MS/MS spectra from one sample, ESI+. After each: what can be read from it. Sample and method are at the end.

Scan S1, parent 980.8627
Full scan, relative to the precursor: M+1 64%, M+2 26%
964.8311|128[C62H110NO6+ (loss of CH4)]  963.8601|94  963.8194|240  687.6011|118  686.6194|381[C45H82O4+•]  685.6042|838[C44H79NO4+•]  684.5948|213[C44H78NO4+]  683.5961|820[C45H79O4+]  598.4938|502[C39H66O4+•]  597.5148|190[C39H67NO3+•]  597.4829|999  263.2409|153  261.2182|149  121.0960|112.
-> The ion is C63H114NO6+. Class: Glycerolipids. RT 9.6 min. CE 20.

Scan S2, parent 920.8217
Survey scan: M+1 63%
886.7898|51[C56H104NO6+ (loss of CH6O)]  885.7908|63[C57H105O6+ (loss of H2O + NH3)]  605.5612|36  605.5413|68  605.5032|29  604.5364|493  603.5318|999[C39H71O4+]  601.5192|30  339.2889|32  265.2526|38.
-> Best ion formula, uncertain: C57H110NO7+. RT 7.7 min. CE 20.

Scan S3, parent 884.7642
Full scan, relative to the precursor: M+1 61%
884.7701|568[C56H102NO6+ (precursor)]  867.7426|232[C56H99O6+ (loss of NH3)]  603.5276|215  602.5279|259[C39H70O4+•]  601.5075|174[C38H67NO4+•]  600.5079|344[C39H68O4+•]  599.5260|189[C36H71O6+]  599.4951|767  589.5165|999[C38H69O4+]  588.5031|225  587.5347|176  587.4993|434  586.4951|506[C38H66O4+•]  585.4888|916[C38H65O4+].
-> Likely formula C56H98O6 ([M+NH4]+, ion C56H102NO6+). Class: Glycerolipids. RT 8.4 min. CE 20.

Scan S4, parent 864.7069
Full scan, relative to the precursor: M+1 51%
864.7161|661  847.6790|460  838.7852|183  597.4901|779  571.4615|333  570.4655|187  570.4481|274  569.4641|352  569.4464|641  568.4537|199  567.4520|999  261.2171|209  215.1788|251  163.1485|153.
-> Small ions: 163.1485 C12H19+. RT 7.3 min. CE 20.

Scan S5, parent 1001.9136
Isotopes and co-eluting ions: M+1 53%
786.6351|377  705.6984|422  705.6523|977[C44H85N2O4+]  704.6824|389  702.6443|711  701.6293|255[C45H83NO4+•]  699.6089|316  692.6313|211  685.6138|250[C45H81O4+]  684.5682|261  661.6351|244  526.4467|333  263.2404|250  131.0283|999.
-> The ion is C63H121N2O6+. This ion alone may not settle the call. RT 10.7 min. CE 20.

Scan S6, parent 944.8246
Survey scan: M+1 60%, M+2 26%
911.7830|299  910.8248|406  910.7910|733[C58H104NO6+ (loss of CH6O)]  909.8152|537[C59H107NO5+•]  909.7744|761  632.5707|211  631.5659|510[C41H75O4+]  629.5713|224[C38H77O6+]  629.5392|309[C40H71NO4+•]  628.5410|498[C41H72O4+•]  627.5291|762  602.5366|171[C35H72NO6+]  600.5001|196[C38H66NO4+]  599.5032|999[C39H67O4+].
-> Best ion formula, uncertain: C59H110NO7+. A better scan would help confirm this. RT 7.4 min. CE 20.

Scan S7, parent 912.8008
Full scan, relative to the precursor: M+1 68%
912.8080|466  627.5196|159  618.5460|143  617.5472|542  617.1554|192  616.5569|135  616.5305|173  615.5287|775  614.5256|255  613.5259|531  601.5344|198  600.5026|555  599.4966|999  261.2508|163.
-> Best ion formula, uncertain: C58H106NO6+. The call may need more than this one scan. RT 8.8 min. CE 20.

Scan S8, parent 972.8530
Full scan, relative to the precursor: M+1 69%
939.8154|170  938.8198|818[C60H108NO6+ (loss of CH6O)]  937.8413|548[C61H111NO5+•]  937.8120|999  660.6022|158[C43H80O4+•]  659.5918|344  658.5885|199[C43H78O4+•]  657.5706|341[C42H75NO4+•]  656.6040|207  656.5586|317  655.5645|679[C43H75O4+]  600.5124|485[C39H68O4+•]  599.5007|814[C39H67O4+]  261.2328|236.
-> Best ion formula, uncertain: C61H114NO7+. Class: Glycerolipids. RT 7.7 min. CE 20.

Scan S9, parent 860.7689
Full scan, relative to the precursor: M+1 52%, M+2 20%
860.7643|337[C54H102NO6+ (precursor)]  604.5370|593  603.5764|123  603.5341|999[C39H71O4+]  601.5125|219  564.4963|151[C35H66NO4+]  563.5063|424[C36H67O4+]  562.5092|154  562.4851|200[C35H64NO4+]  561.4902|802[C36H65O4+]  339.3079|108  339.2813|289  201.8761|99  135.1205|114.
-> The ion is C54H102NO6+. A better scan would help confirm this. RT 8.7 min. CE 20.

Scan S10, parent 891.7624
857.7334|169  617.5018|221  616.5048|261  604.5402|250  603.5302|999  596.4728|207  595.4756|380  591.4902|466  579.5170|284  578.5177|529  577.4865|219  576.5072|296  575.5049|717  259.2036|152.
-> Not annotated. The spectrum may be mixed. RT 7.5 min. CE 20.

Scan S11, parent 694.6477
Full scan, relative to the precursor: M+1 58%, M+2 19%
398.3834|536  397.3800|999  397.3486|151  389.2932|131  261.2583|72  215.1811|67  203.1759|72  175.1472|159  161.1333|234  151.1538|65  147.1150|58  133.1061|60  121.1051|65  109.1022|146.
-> The ion is C47H84NO2+. A better scan would help confirm this. RT 9.8 min. CE 20.

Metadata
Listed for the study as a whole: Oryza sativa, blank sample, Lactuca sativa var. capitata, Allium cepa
Instrument: Waters Xevo G2 Q-Tof
Sample metadata: cultivar: Kizakino natane; organism: Brassica napus; tissue: seed
Data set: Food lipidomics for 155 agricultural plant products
